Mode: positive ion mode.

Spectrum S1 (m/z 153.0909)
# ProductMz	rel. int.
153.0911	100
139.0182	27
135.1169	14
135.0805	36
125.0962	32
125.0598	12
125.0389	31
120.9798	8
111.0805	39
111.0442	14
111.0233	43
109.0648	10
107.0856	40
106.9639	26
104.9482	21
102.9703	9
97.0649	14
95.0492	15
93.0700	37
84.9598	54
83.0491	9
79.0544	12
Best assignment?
Ion formula C9H13O2+; adduct and structure open. Estimated probability 0.98. Retention time: 612 s.
Assigned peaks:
  m/z 79.0544 C6H7+ (loss of C3H6O2)
  m/z 83.0491 C5H7O+ (loss of C4H6O)
  m/z 93.0700 C7H9+ (loss of C2H4O2)
  m/z 95.0492 C6H7O+ (loss of C3H6O)
  m/z 97.0649 C6H9O+ (loss of C3H4O)
  m/z 107.0856 C8H11+ (loss of CH2O2)
  m/z 109.0648 C7H9O+ (loss of C2H4O)
  m/z 111.0442 C6H7O2+ (loss of C3H6)
  m/z 111.0805 C7H11O+ (loss of C2H2O)
  m/z 125.0598 C7H9O2+ (loss of C2H4)
  m/z 125.0962 C8H13O+ (loss of CO)
  m/z 135.0805 C9H11O+ (loss of H2O)
  m/z 153.0911 precursor

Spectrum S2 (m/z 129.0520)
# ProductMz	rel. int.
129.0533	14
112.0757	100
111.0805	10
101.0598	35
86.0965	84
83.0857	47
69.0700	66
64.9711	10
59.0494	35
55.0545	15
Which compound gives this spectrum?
Low-mass fragments fit 59.0494 C3H7O+. Retention time: 625 s.

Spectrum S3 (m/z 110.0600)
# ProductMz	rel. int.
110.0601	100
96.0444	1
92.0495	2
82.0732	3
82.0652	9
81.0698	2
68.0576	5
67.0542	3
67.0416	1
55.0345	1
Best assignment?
Likely formula C6H7NO ([M+H]+, ion C6H8NO+). Estimated probability 0.84. Retention time: 639 s.
Candidates, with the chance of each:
  1-Methyl-2-pyridone, Cn1ccccc1=O as [M+H]+ 0.22
  1-methylpyridin-1-ium-3-ol, C[n+]1cccc(O)c1 as [M]+ 0.04
  something else 0.74
Assigned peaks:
  m/z 67.0542 C5H7+ (loss of HNCO)
  m/z 82.0652 C5H8N+ (loss of CO)
  m/z 92.0495 C6H6N+ (loss of H2O)
  m/z 96.0444 C5H6NO+ (loss of CH2)
  m/z 110.0601 precursor

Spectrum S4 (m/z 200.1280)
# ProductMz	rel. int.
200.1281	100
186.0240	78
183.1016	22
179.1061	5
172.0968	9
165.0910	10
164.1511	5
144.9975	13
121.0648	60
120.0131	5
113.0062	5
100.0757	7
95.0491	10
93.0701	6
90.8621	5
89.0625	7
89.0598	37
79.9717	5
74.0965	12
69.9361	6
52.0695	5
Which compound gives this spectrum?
Ion formula C10H18NO3+; adduct and structure open. Class: Phenol ethers. Estimated probability 0.99. Retention time: 680 s.
Assigned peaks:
  m/z 89.0598 C4H9O2+ (loss of C6H9NO)
  m/z 93.0701 C7H9+ (loss of C3H9NO3)
  m/z 95.0491 C6H7O+ (loss of C4H11NO2)
  m/z 121.0648 C8H9O+ (loss of C2H9NO2)
  m/z 165.0910 C10H13O2+ (loss of H2O + NH3)
  m/z 172.0968 C8H14NO3+ (loss of C2H4)
  m/z 183.1016 C10H15O3+ (loss of NH3)
  m/z 200.1281 precursor

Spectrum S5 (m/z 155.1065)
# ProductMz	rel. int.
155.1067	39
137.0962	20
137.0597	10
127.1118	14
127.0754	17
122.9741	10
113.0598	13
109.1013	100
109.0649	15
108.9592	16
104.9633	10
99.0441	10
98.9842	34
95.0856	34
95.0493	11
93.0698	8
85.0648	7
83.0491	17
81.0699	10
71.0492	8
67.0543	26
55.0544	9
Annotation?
Likely formula C9H14O2 ([M+H]+, ion C9H15O2+). Estimated probability 0.86. Retention time: 697 s.
Assigned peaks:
  m/z 55.0544 C4H7+ (loss of C5H8O2)
  m/z 67.0543 C5H7+ (loss of C4H8O2)
  m/z 71.0492 C4H7O+ (loss of C5H8O)
  m/z 81.0699 C6H9+ (loss of C3H6O2)
  m/z 83.0491 C5H7O+ (loss of C4H8O)
  m/z 85.0648 C5H9O+ (loss of C4H6O)
  m/z 93.0698 C7H9+ (loss of C2H6O2)
  m/z 95.0493 C6H7O+ (loss of C3H8O)
  m/z 95.0856 C7H11+ (loss of C2H4O2)
  m/z 99.0441 C5H7O2+ (loss of C4H8)
  m/z 109.0649 C7H9O+ (loss of C2H6O)
  m/z 109.1013 C8H13+ (loss of CH2O2)
  m/z 113.0598 C6H9O2+ (loss of C3H6)
  m/z 127.0754 C7H11O2+ (loss of C2H4)
  m/z 127.1118 C8H15O+ (loss of CO)
  m/z 137.0962 C9H13O+ (loss of H2O)
  m/z 155.1067 precursor

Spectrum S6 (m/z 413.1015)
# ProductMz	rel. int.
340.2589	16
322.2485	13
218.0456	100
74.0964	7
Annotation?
Candidate ion formulas, none certain: C17H21N2O8S+ (score 0.35, explains 58%). Low-mass fragments fit 74.0964 C4H12N+. Retention time: 707 s.

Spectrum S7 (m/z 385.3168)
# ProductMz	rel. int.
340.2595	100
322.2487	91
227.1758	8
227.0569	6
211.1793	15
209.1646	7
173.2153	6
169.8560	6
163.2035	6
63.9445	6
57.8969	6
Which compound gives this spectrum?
Candidate ion formulas, none certain: C20H41N4O3+ (score 0.38, explains 58%). Mass differences fit C2H7N to 340.2595. Retention time: 721 s.

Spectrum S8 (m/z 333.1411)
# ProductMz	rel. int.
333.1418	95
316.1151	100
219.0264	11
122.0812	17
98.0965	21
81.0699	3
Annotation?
Tentatively Flecainide meta-O-dealkylated, O=C(NCC1CCCCN1)c1cc(O)ccc1OCC(F)(F)F (C15H19F3N2O3, [M+H]+). Estimated probability 0.68. Retention time: 722 s.
Candidates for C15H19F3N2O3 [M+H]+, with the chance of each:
  Flecainide meta-O-dealkylated, O=C(NCC1CCCCN1)c1cc(O)ccc1OCC(F)(F)F 0.68
  something else 0.32
Assigned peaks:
  m/z 98.0965 C6H12N+
  m/z 122.0812 C4H12NO3+
  m/z 219.0264 C9H6F3O3+ (loss of C6H14N2)
  m/z 316.1151 C15H17F3NO3+ (loss of NH3)
  m/z 333.1418 precursor

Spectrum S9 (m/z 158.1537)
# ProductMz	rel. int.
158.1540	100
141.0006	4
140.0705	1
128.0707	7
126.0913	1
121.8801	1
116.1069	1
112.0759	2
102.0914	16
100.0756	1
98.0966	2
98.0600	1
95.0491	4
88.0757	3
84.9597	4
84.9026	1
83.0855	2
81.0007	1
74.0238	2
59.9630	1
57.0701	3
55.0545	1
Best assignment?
Likely formula C9H19NO ([M+H]+, ion C9H20NO+). Estimated probability 0.89. Retention time: 744 s.
Assigned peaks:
  m/z 55.0545 C4H7+ (loss of C5H13NO)
  m/z 57.0701 C4H9+ (loss of C5H11NO)
  m/z 83.0855 C6H11+ (loss of C3H9NO)
  m/z 88.0757 C4H10NO+ (loss of C5H10)
  m/z 98.0966 C6H12N+ (loss of C3H8O)
  m/z 100.0756 C5H10NO+ (loss of C4H10)
  m/z 102.0914 C5H12NO+ (loss of C4H8)
  m/z 116.1069 C6H14NO+ (loss of C3H6)
  m/z 158.1540 precursor

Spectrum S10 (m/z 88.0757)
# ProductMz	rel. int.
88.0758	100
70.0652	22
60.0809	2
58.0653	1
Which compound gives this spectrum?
Likely formula C4H9NO ([M+H]+, ion C4H10NO+). Estimated probability 0.79. Retention time: 746 s.
Candidates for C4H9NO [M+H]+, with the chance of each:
  2-methylazetidin-2-ol, CC1(O)CCN1 0.04
  3-aminobut-3-en-2-ol, C=C(N)C(C)O 0.04
  1-imino-2-methylpropan-2-ol, CC(C)(O)C=N 0.03
  something else 0.89
Assigned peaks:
  m/z 58.0653 C3H8N+ (loss of CH2O)
  m/z 60.0809 C3H10N+ (loss of CO)
  m/z 70.0652 C4H8N+ (loss of H2O)
  m/z 88.0758 precursor

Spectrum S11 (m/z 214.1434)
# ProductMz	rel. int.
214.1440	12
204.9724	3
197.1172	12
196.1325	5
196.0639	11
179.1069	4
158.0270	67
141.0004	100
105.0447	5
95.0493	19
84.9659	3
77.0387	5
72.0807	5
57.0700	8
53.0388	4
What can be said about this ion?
Ion formula C11H20NO3+; adduct and structure open. A better scan would help confirm this. Much of the strong signal is not assigned to this ion. Retention time: 766 s.

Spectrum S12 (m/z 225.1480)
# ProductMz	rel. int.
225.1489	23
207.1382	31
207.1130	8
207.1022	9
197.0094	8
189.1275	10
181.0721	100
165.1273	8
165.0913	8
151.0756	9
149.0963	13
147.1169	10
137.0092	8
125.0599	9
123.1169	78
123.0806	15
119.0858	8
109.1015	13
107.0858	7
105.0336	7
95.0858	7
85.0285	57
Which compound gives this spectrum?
Likely formula C13H20O3 ([M+H]+, ion C13H21O3+). Estimated probability 0.86. Retention time: 780 s.
Assigned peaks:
  m/z 85.0285 C4H5O2+ (loss of C9H16O)
  m/z 95.0858 C7H11+ (loss of C6H10O3)
  m/z 105.0336 C7H5O+ (loss of C6H16O2)
  m/z 107.0858 C8H11+ (loss of C5H10O3)
  m/z 109.1015 C8H13+ (loss of C5H8O3)
  m/z 119.0858 C9H11+ (loss of C4H10O3)
  m/z 123.0806 C8H11O+ (loss of C5H10O2)
  m/z 123.1169 C9H15+ (loss of C4H6O3)
  m/z 125.0599 C7H9O2+ (loss of C6H12O)
  m/z 147.1169 C11H15+ (loss of C2H6O3)
  m/z 149.0963 C10H13O+ (loss of C3H8O2)
  m/z 151.0756 C9H11O2+ (loss of C4H10O)
  m/z 165.0913 C10H13O2+ (loss of C3H8O)
  m/z 165.1273 C11H17O+ (loss of C2H4O2)
  m/z 189.1275 C13H17O+ (loss of 2 H2O)
  m/z 207.1382 C13H19O2+ (loss of H2O)
  m/z 225.1489 precursor

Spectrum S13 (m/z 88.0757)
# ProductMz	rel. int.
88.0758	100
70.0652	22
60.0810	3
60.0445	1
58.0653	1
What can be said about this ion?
Likely formula C4H9NO ([M+H]+, ion C4H10NO+). Estimated probability 0.79. Retention time: 790 s.
Candidates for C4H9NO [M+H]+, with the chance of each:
  2-methylazetidin-2-ol, CC1(O)CCN1 0.04
  3-aminobut-3-en-2-ol, C=C(N)C(C)O 0.04
  1-imino-2-methylpropan-2-ol, CC(C)(O)C=N 0.03
  something else 0.89
Assigned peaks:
  m/z 60.0810 C3H10N+ (loss of CO)
  m/z 70.0652 C4H8N+ (loss of H2O)
  m/z 88.0758 precursor

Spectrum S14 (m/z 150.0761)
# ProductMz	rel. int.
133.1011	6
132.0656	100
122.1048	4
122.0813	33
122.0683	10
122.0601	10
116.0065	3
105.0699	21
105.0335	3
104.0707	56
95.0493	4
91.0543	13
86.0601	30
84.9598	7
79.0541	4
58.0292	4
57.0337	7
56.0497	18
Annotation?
Candidate ion formulas, none certain: C5H12NO4+ (score 0.93, explains 54%). The first would be C5H11NO4 as [M+H]+. If C5H12NO4+: fragments: 132.0656 C5H10NO3+, 122.0813 C4H12NO3+, 104.0707 C4H10NO2+, 86.0601 C4H8NO+, 57.0337 C3H5O+, 56.0497 C3H6N+. Mass differences fit H2O to 132.0656, CO to 122.0813, CH2O2 to 104.0707, CH2O2 + H2O to 86.0601. Retention time: 791 s.

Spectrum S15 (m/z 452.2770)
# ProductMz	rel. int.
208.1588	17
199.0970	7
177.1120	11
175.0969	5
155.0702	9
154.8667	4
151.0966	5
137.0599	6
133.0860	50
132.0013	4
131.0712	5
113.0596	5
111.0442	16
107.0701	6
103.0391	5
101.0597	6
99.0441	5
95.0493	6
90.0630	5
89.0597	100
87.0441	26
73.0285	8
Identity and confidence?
Candidate ion formulas, none certain: C21H43NO7P+ (score 0.70, explains 97%). The first would be C21H42NO7P as [M+H]+. If C21H43NO7P+: peaks explained: 199.0970 C10H15O4+, 177.1120 C8H17O4+, 175.0969 C8H15O4+, 155.0702 C8H11O3+, 151.0966 C6H15O4+, 137.0599 C8H9O2+, 133.0860 C6H13O3+, 131.0712 C6H11O3+, 113.0596 C6H9O2+, 111.0442 C6H7O2+, 107.0701 C4H11O3+, 103.0391 C4H7O3+, 101.0597 C5H9O2+, 99.0441 C5H7O2+, 95.0493 C6H7O+, 89.0597 C4H9O2+, 87.0441 C4H7O2+, 73.0285 C3H5O2+. Retention time: 799 s.

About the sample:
Mass spectrometer: Q Exactive HF
Preparation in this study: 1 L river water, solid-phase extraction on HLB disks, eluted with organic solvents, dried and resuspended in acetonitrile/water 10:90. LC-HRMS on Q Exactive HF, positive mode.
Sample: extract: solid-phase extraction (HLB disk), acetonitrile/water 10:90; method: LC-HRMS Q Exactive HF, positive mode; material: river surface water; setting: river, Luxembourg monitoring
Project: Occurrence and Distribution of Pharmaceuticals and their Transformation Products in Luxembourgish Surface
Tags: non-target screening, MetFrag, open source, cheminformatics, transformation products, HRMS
